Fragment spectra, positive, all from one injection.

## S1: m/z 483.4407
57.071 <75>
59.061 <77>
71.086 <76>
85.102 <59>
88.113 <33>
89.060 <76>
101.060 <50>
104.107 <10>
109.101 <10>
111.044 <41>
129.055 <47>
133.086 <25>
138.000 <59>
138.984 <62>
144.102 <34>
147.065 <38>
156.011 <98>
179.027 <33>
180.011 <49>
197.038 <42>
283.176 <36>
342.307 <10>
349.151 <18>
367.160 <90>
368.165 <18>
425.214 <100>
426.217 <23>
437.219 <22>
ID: Composition C30H59O4+; not identified further. This scan alone may not settle the call. Some main peaks are unassigned, so the spectrum may be mixed. Observed at 321 s.

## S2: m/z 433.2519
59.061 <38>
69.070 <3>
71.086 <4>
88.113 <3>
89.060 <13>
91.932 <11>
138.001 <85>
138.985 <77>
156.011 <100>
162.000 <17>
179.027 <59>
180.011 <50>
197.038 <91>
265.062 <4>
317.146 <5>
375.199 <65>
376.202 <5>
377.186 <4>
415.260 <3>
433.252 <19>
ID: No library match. Formula candidates: C24H37N2O3S+, score 0.26. Low-mass fragments fit 89.060 C4H9O2+, 59.061 C2H7N2+. Observed at 322 s.

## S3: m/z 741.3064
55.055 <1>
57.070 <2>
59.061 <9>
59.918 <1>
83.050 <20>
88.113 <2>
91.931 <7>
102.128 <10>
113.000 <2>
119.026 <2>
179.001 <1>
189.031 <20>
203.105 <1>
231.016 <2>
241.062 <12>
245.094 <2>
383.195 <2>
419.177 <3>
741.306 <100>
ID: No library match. No formula scored well. Low-mass fragments fit 102.128 C6H16N+, 88.113 C5H14N+, 59.061 C2H7N2+, 57.070 C4H9+, 55.055 C4H7+. Observed at 323 s.

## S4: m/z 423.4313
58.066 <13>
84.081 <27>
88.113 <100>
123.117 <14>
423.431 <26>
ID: [M+H]+ of C27H54N2O; probably N-(2,2,6,6-tetramethylpiperidin-4-yl)octadecanamide, CCCCCCCCCCCCCCCCCC(=O)NC1CC(C)(C)NC(C)(C)C1 or a near isomer. Observed at 323 s.
Chance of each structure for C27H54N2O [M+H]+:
0.74 N-(2,2,6,6-tetramethylpiperidin-4-yl)octadecanamide, CCCCCCCCCCCCCCCCCC(=O)NC1CC(C)(C)NC(C)(C)C1
0.26 something else
Assigned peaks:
m/z 58.066 C3H8N+
m/z 84.081 C5H10N+
m/z 88.113 C5H14N+
m/z 123.117 C9H15+
m/z 423.431 C27H55N2O+ (precursor)

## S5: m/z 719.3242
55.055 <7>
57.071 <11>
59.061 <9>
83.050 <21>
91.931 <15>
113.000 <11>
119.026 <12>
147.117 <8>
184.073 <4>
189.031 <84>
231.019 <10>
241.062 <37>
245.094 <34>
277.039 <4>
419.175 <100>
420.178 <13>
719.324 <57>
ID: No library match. No formula scored well. Low-mass fragments fit 59.061 C2H7N2+, 57.071 C4H9+, 55.055 C4H7+. Observed at 324 s.

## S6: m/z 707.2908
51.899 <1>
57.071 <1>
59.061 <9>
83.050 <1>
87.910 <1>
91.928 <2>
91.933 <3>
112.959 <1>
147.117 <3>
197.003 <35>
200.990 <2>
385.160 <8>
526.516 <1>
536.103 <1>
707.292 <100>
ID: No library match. No formula scored well. Low-mass fragments fit 147.117 C11H15+, 59.061 C2H7N2+. Observed at 325 s.

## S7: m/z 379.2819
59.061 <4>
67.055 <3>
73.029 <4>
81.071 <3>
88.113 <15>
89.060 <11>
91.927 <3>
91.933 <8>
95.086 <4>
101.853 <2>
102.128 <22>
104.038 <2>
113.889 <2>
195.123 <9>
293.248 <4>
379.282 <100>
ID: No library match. No formula scored well. Low-mass fragments fit 102.128 C6H16N+, 95.086 C7H11+, 89.060 C4H9O2+, 88.113 C5H14N+, 81.071 C6H9+, 73.029 C3H5O2+, 67.055 C5H7+, 59.061 C2H7N2+. Observed at 325 s.

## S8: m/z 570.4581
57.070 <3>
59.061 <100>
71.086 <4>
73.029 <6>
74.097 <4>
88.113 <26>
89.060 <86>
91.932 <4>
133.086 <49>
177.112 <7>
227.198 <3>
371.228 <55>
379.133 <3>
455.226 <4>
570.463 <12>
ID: Ion formula probably C29H64NO9+. The call may need more than this one scan. Observed at 325 s.
Assigned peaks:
m/z 73.029 C3H5O2+
m/z 89.060 C4H9O2+
m/z 133.086 C6H13O3+
m/z 177.112 C8H17O4+
m/z 371.228 C16H35O9+
m/z 570.463 C29H64NO9+ (precursor)

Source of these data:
Organism: Homo sapiens
MS platform: Q-Exactive
Preparation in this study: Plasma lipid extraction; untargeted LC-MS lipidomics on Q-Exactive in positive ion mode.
Method: positive mode LC-MS, Q-Exactive
Material: plasma
Clinical group: early-stage lung cancer
Title: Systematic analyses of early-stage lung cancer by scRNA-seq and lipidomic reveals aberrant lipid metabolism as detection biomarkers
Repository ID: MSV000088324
